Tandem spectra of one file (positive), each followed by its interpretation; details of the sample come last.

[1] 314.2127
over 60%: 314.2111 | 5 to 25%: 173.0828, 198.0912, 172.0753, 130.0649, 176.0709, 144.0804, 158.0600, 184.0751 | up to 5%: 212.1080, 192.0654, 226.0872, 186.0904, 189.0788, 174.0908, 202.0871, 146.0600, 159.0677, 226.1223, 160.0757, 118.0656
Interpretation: Ranked ion formulas (unconfirmed): C20H28NO2+ 0.80. If right, neutral C20H27NO2, [M+H]+. Assuming C20H28NO2+: main product ions: 226.1223 C15H16NO+, 212.1080 C14H14NO+, 202.0871 C12H12NO2+, 198.0912 C13H12NO+, 186.0904 C12H12NO+, 184.0751 C12H10NO+, 176.0709 C10H10NO2+, 174.0908 C11H12NO+, 172.0753 C11H10NO+, 160.0757 C10H10NO+, 158.0600 C10H8NO+, 146.0600 C9H8NO+, 144.0804 C10H10N+, 130.0649 C9H8N+, 118.0656 C8H8N+. Eluted at 11.9 min.

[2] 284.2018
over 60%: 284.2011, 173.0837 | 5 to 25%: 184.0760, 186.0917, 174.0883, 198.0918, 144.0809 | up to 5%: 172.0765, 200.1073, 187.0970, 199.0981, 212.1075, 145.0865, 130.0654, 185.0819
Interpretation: Tentatively 3-methyl-2-[(E)-non-2-enyl]-1H-quinolin-4-one, CCCCCCC=CCc1[nH]c2ccccc2c(=O)c1C (C19H25NO, [M+H]+). Eluted at 12.0 min.
Structure candidates for C19H25NO [M+H]+, most likely first: 3-methyl-2-[(E)-non-2-enyl]-1H-quinolin-4-one, CCCCCCC=CCc1[nH]c2ccccc2c(=O)c1C: 0.62 | 2-methyl-3-[(Z)-non-2-enyl]-1H-quinolin-4-one, CCCCCCC=CCc1c(C)[nH]c2ccccc2c1=O: 0.06 | something else: 0.32
Peak formulas, by exact mass: 144.0809 C10H10N+ | 172.0765 C11H10NO+ | 184.0760 C12H10NO+ | 186.0917 C12H12NO+ (loss of C7H14) | 198.0918 C13H12NO+ (loss of C6H14) | 200.1073 C13H14NO+ (loss of C6H12) | 284.2011 C19H26NO+ (precursor)

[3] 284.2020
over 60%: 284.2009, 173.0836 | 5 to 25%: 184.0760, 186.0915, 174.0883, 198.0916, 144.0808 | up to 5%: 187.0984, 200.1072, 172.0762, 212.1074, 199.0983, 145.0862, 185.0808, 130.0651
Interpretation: Tentatively 3-methyl-2-[(E)-non-2-enyl]-1H-quinolin-4-one, CCCCCCC=CCc1[nH]c2ccccc2c(=O)c1C (C19H25NO, [M+H]+). Eluted at 11.9 min.
Structure candidates for C19H25NO [M+H]+, most likely first: 3-methyl-2-[(E)-non-2-enyl]-1H-quinolin-4-one, CCCCCCC=CCc1[nH]c2ccccc2c(=O)c1C: 0.62 | 2-methyl-3-[(Z)-non-2-enyl]-1H-quinolin-4-one, CCCCCCC=CCc1c(C)[nH]c2ccccc2c1=O: 0.06 | something else: 0.32
Peak formulas, by exact mass: 144.0808 C10H10N+ | 172.0762 C11H10NO+ | 184.0760 C12H10NO+ | 186.0915 C12H12NO+ (loss of C7H14) | 198.0916 C13H12NO+ (loss of C6H14) | 200.1072 C13H14NO+ (loss of C6H12) | 212.1074 C14H14NO+ (loss of C5H12) | 284.2009 C19H26NO+ (precursor)

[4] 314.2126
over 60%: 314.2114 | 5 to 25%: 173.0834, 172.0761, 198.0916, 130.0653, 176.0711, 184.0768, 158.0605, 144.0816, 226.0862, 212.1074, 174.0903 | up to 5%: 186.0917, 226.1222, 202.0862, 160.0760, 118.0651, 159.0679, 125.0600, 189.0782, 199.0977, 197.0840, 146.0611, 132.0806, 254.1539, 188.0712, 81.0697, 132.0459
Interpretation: Ranked ion formulas (unconfirmed): C20H28NO2+ 0.74. If right, neutral C20H27NO2, [M+H]+. Assuming C20H28NO2+: peaks explained: 254.1539 C17H20NO+, 226.1222 C15H16NO+, 212.1074 C14H14NO+, 202.0862 C12H12NO2+, 198.0916 C13H12NO+, 188.0712 C11H10NO2+, 186.0917 C12H12NO+, 184.0768 C12H10NO+, 176.0711 C10H10NO2+, 174.0903 C11H12NO+, 172.0761 C11H10NO+, 160.0760 C10H10NO+, 158.0605 C10H8NO+, 146.0611 C9H8NO+, 144.0816 C10H10N+, 132.0806 C9H10N+, 130.0653 C9H8N+, 125.0600 C7H9O2+, 118.0651 C8H8N+, 81.0697 C6H9+. Eluted at 11.9 min.

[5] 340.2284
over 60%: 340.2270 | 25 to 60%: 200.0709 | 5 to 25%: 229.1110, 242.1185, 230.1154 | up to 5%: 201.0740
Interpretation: Ion C22H30NO2+, likely [M+H]+ of C22H29NO2; structure open. Eluted at 11.8 min.
Peak formulas, by exact mass: 200.0709 C12H10NO2+ | 242.1185 C15H16NO2+ (loss of C7H14) | 340.2270 C22H30NO2+ (precursor)

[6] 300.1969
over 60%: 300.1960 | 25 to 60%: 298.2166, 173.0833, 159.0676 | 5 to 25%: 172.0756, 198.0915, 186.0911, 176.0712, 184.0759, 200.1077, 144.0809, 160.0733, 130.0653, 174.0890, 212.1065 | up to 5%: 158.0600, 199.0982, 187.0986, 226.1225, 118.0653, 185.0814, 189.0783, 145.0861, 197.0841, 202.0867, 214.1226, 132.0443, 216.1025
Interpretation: Ion C19H26NO2+, likely [M+H]+ of C19H25NO2; structure open. Eluted at 11.7 min.
Structure candidates for C19H25NO2 [M+H]+, most likely first: 1-hydroxy-3-methyl-2-[(E)-non-2-enyl]quinolin-4-one, CCCCCCC=CCc1c(C)c(=O)c2ccccc2n1O: 0.30 | something else: 0.70
Peak formulas, by exact mass: 118.0653 C8H8N+ | 130.0653 C9H8N+ | 144.0809 C10H10N+ | 158.0600 C10H8NO+ | 172.0756 C11H10NO+ | 176.0712 C10H10NO2+ | 184.0759 C12H10NO+ | 186.0911 C12H12NO+ | 198.0915 C13H12NO+ | 200.1077 C13H14NO+ | 212.1065 C14H14NO+ (loss of C5H12O) | 226.1225 C15H16NO+ (loss of C4H10O) | 300.1960 C19H26NO2+ (precursor)

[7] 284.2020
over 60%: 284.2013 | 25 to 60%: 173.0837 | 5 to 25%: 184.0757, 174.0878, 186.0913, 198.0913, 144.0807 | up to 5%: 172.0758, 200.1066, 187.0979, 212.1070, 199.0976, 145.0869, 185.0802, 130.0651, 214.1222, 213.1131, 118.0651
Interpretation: Tentatively 3-methyl-2-[(E)-non-2-enyl]-1H-quinolin-4-one, CCCCCCC=CCc1[nH]c2ccccc2c(=O)c1C (C19H25NO, [M+H]+). Eluted at 11.4 min.
Structure candidates for C19H25NO [M+H]+, most likely first: 3-methyl-2-[(E)-non-2-enyl]-1H-quinolin-4-one, CCCCCCC=CCc1[nH]c2ccccc2c(=O)c1C: 0.62 | 2-methyl-3-[(Z)-non-2-enyl]-1H-quinolin-4-one, CCCCCCC=CCc1c(C)[nH]c2ccccc2c1=O: 0.06 | something else: 0.32
Peak formulas, by exact mass: 144.0807 C10H10N+ | 172.0758 C11H10NO+ | 184.0757 C12H10NO+ | 186.0913 C12H12NO+ (loss of C7H14) | 198.0913 C13H12NO+ (loss of C6H14) | 200.1066 C13H14NO+ (loss of C6H12) | 212.1070 C14H14NO+ (loss of C5H12) | 284.2013 C19H26NO+ (precursor)

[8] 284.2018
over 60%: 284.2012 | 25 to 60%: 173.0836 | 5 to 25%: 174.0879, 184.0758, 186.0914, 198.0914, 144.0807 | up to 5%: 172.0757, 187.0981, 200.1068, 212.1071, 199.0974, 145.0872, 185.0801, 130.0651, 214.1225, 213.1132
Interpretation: Tentatively 3-methyl-2-[(E)-non-2-enyl]-1H-quinolin-4-one, CCCCCCC=CCc1[nH]c2ccccc2c(=O)c1C (C19H25NO, [M+H]+). Eluted at 11.4 min.
Structure candidates for C19H25NO [M+H]+, most likely first: 3-methyl-2-[(E)-non-2-enyl]-1H-quinolin-4-one, CCCCCCC=CCc1[nH]c2ccccc2c(=O)c1C: 0.62 | 2-methyl-3-[(Z)-non-2-enyl]-1H-quinolin-4-one, CCCCCCC=CCc1c(C)[nH]c2ccccc2c1=O: 0.06 | something else: 0.32
Peak formulas, by exact mass: 144.0807 C10H10N+ | 172.0757 C11H10NO+ | 184.0758 C12H10NO+ | 186.0914 C12H12NO+ (loss of C7H14) | 198.0914 C13H12NO+ (loss of C6H14) | 200.1068 C13H14NO+ (loss of C6H12) | 212.1071 C14H14NO+ (loss of C5H12) | 284.2012 C19H26NO+ (precursor)

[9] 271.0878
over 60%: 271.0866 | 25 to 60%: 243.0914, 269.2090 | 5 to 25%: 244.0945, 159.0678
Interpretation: Ion formula probably C18H11N2O+. Eluted at 11.5 min.
Structure candidates for C18H10N2O [M+H]+, most likely first: indolo[2,3-b]carbazol-6-ol, Oc1c2c(cc3c1=Nc1ccccc1-3)=c1ccccc1=N2: 0.11 | O=c1c2ccccc2c2nccc3c4ccccc4n1c32: 0.05 | Oc1cccc2c1-c1c3c(ccc1=N2)=c1ccccc1=N3 (in silico): 0.03 | something else: 0.81
Peak formulas, by exact mass: 243.0914 C17H11N2+ (loss of CO) | 271.0866 C18H11N2O+ (precursor)

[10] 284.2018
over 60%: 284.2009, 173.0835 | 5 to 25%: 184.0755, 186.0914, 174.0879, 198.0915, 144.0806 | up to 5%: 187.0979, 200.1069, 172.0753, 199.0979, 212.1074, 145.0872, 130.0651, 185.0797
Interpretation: Tentatively 3-methyl-2-[(E)-non-2-enyl]-1H-quinolin-4-one, CCCCCCC=CCc1[nH]c2ccccc2c(=O)c1C (C19H25NO, [M+H]+). Eluted at 11.7 min.
Structure candidates for C19H25NO [M+H]+, most likely first: 3-methyl-2-[(E)-non-2-enyl]-1H-quinolin-4-one, CCCCCCC=CCc1[nH]c2ccccc2c(=O)c1C: 0.62 | 2-methyl-3-[(Z)-non-2-enyl]-1H-quinolin-4-one, CCCCCCC=CCc1c(C)[nH]c2ccccc2c1=O: 0.06 | something else: 0.32
Peak formulas, by exact mass: 144.0806 C10H10N+ | 172.0753 C11H10NO+ | 184.0755 C12H10NO+ | 186.0914 C12H12NO+ (loss of C7H14) | 198.0915 C13H12NO+ (loss of C6H14) | 200.1069 C13H14NO+ (loss of C6H12) | 284.2009 C19H26NO+ (precursor)

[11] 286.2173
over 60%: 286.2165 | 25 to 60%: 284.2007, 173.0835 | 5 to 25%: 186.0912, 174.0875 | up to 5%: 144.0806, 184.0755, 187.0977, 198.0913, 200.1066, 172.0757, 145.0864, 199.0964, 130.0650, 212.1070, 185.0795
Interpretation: Likely HMNQ, CCCCCCCCCc1[nH]c2ccccc2c(=O)c1C (C19H27NO, [M+H]+). Eluted at 11.5 min.

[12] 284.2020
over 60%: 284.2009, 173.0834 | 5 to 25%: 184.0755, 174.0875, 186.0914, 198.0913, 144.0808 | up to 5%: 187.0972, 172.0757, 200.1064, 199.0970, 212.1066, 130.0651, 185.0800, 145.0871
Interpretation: Tentatively 3-methyl-2-[(E)-non-2-enyl]-1H-quinolin-4-one, CCCCCCC=CCc1[nH]c2ccccc2c(=O)c1C (C19H25NO, [M+H]+). Eluted at 12.2 min.
Structure candidates for C19H25NO [M+H]+, most likely first: 3-methyl-2-[(E)-non-2-enyl]-1H-quinolin-4-one, CCCCCCC=CCc1[nH]c2ccccc2c(=O)c1C: 0.62 | 2-methyl-3-[(Z)-non-2-enyl]-1H-quinolin-4-one, CCCCCCC=CCc1c(C)[nH]c2ccccc2c1=O: 0.06 | something else: 0.32
Peak formulas, by exact mass: 144.0808 C10H10N+ | 172.0757 C11H10NO+ | 184.0755 C12H10NO+ | 186.0914 C12H12NO+ (loss of C7H14) | 198.0913 C13H12NO+ (loss of C6H14) | 200.1064 C13H14NO+ (loss of C6H12) | 284.2009 C19H26NO+ (precursor)

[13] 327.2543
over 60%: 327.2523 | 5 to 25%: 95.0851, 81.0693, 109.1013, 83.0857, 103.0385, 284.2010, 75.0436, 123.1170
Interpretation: Ion formula probably C19H35O4+. Eluted at 11.8 min.
Peak formulas, by exact mass: 75.0436 C3H7O2+ | 81.0693 C6H9+ | 83.0857 C6H11+ | 95.0851 C7H11+ | 103.0385 C4H7O3+ | 109.1013 C8H13+ | 123.1170 C9H15+ | 327.2523 C19H35O4+ (precursor)

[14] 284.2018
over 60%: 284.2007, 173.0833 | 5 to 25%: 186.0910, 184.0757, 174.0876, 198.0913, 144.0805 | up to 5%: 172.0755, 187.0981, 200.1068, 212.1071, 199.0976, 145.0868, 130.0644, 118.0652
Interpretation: Tentatively 3-methyl-2-[(E)-non-2-enyl]-1H-quinolin-4-one, CCCCCCC=CCc1[nH]c2ccccc2c(=O)c1C (C19H25NO, [M+H]+). Class: Quinolines and derivatives. Eluted at 12.0 min.
Structure candidates for C19H25NO [M+H]+, most likely first: 3-methyl-2-[(E)-non-2-enyl]-1H-quinolin-4-one, CCCCCCC=CCc1[nH]c2ccccc2c(=O)c1C: 0.62 | 2-methyl-3-[(Z)-non-2-enyl]-1H-quinolin-4-one, CCCCCCC=CCc1c(C)[nH]c2ccccc2c1=O: 0.06 | something else: 0.32
Peak formulas, by exact mass: 144.0805 C10H10N+ | 172.0755 C11H10NO+ | 184.0757 C12H10NO+ | 186.0910 C12H12NO+ (loss of C7H14) | 198.0913 C13H12NO+ (loss of C6H14) | 200.1068 C13H14NO+ (loss of C6H12) | 284.2007 C19H26NO+ (precursor)

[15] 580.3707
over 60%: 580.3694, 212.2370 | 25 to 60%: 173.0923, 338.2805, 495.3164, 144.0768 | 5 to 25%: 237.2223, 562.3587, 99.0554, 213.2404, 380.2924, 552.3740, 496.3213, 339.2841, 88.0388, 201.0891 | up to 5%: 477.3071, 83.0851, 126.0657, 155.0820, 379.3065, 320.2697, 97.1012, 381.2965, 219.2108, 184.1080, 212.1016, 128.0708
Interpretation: Losses from the precursor: H2O to 562.3587, CO to 552.3740. By mass alone: 99.0554 C4H7N2O+, 88.0388 C3H6NO2+, 83.0851 C6H11+. Ranked ion formulas (unconfirmed): C27H51N5NaO7+ 0.14. Eluted at 11.6 min.

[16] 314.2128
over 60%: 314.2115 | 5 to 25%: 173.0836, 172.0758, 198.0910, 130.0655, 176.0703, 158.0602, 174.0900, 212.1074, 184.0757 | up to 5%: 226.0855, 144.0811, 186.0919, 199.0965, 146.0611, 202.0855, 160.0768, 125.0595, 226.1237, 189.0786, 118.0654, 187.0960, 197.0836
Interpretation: Ranked ion formulas (unconfirmed): C20H28NO2+ 0.68. If right, neutral C20H27NO2, [M+H]+. Assuming C20H28NO2+: fragments: 226.1237 C15H16NO+, 212.1074 C14H14NO+, 202.0855 C12H12NO2+, 198.0910 C13H12NO+, 186.0919 C12H12NO+, 184.0757 C12H10NO+, 176.0703 C10H10NO2+, 172.0758 C11H10NO+, 160.0768 C10H10NO+, 158.0602 C10H8NO+, 146.0611 C9H8NO+, 144.0811 C10H10N+, 130.0655 C9H8N+, 125.0595 C7H9O2+, 118.0654 C8H8N+. Eluted at 11.9 min.

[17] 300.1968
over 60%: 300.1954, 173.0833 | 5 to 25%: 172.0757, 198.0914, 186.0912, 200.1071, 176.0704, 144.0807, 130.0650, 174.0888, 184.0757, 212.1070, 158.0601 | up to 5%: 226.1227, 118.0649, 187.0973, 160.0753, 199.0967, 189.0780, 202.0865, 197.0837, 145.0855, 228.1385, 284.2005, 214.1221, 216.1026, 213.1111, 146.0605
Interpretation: Tentatively 1-hydroxy-3-methyl-2-[(E)-non-2-enyl]quinolin-4-one, CCCCCCC=CCc1c(C)c(=O)c2ccccc2n1O (C19H25NO2, [M+H]+). Eluted at 11.5 min.
Structure candidates for C19H25NO2 [M+H]+, most likely first: 1-hydroxy-3-methyl-2-[(E)-non-2-enyl]quinolin-4-one, CCCCCCC=CCc1c(C)c(=O)c2ccccc2n1O: 0.58 | something else: 0.42
Peak formulas, by exact mass: 118.0649 C8H8N+ | 130.0650 C9H8N+ | 144.0807 C10H10N+ | 158.0601 C10H8NO+ | 160.0753 C10H10NO+ | 172.0757 C11H10NO+ | 176.0704 C10H10NO2+ | 184.0757 C12H10NO+ | 186.0912 C12H12NO+ | 198.0914 C13H12NO+ | 200.1071 C13H14NO+ | 212.1070 C14H14NO+ (loss of C5H12O) | 226.1227 C15H16NO+ (loss of C4H10O) | 300.1954 C19H26NO2+ (precursor)

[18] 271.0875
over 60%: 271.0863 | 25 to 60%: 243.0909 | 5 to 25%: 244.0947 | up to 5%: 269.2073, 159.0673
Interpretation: Ion formula probably C18H11N2O+. Eluted at 11.5 min.
Structure candidates for C18H10N2O [M+H]+, most likely first: indolo[2,3-b]carbazol-6-ol, Oc1c2c(cc3c1=Nc1ccccc1-3)=c1ccccc1=N2: 0.11 | O=c1c2ccccc2c2nccc3c4ccccc4n1c32: 0.05 | Oc1cccc2c1-c1c3c(ccc1=N2)=c1ccccc1=N3 (in silico): 0.03 | something else: 0.81
Peak formulas, by exact mass: 243.0909 C17H11N2+ (loss of CO) | 271.0863 C18H11N2O+ (precursor)

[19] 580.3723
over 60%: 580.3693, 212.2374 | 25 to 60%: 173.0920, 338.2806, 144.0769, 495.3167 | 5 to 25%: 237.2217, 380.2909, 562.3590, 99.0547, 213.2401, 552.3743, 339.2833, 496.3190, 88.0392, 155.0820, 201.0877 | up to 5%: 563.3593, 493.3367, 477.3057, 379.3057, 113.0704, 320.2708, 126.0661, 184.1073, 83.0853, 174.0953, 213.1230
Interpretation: Losses from the precursor: H2O to 562.3590. By mass alone: 88.0392 C3H6NO2+. Eluted at 11.7 min.

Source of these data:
Organism: Burkholderia thailandensis
Instrument: impact II
Run details: extract: ethyl acetate (100%); material: bacterial culture extract
